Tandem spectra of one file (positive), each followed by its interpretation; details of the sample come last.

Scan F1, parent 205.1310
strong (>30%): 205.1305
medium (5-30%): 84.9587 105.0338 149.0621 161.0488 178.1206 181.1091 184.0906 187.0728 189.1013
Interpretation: Best ion formula, uncertain: C10H18N2NaO+. Another ion of the same compound would help confirm this. tR 247 s.

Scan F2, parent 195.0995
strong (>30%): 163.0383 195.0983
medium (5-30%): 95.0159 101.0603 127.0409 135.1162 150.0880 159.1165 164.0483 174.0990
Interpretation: Best ion formula, uncertain: C9H16NaO3+. This spectrum alone may not be enough to confirm it. Much of the strong signal is not assigned to this ion. tR 249 s.

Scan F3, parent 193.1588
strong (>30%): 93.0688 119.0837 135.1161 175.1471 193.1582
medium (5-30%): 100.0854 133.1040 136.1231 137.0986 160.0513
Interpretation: Ion formula C13H21O+; adduct and structure open. tR 256 s.

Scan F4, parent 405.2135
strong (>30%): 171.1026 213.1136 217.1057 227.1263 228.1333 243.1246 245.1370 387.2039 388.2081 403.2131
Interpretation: Best ion formula, uncertain: C19H33O9+. A better scan would help confirm this. tR 256 s.

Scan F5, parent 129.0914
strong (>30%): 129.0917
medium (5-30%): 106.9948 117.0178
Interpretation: Best ion formula, uncertain: C7H13O2+. A better scan would help confirm this. tR 259 s.

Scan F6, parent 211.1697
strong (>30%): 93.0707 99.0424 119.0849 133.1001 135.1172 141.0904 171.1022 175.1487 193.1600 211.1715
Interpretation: Ion C13H23O2+, likely [M+H]+ of C13H22O2; structure open. Confidence 0.89. tR 260 s.

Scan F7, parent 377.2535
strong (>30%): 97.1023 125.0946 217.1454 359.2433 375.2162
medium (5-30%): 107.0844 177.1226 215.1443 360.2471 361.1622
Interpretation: Ion formula C19H37O7+; adduct and structure open. A better scan would help confirm this. tR 260 s.

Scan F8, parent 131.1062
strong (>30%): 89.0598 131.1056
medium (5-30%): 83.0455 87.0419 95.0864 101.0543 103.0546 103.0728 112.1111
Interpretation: Ion C7H15O2+, likely [M+H]+ of C7H14O2; structure open. tR 269 s.

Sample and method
Organism: Homo sapiens
Acquired on: maXis
This injection: material: house floor surface swab
Project: Amazon urbanization skin and environmental samples
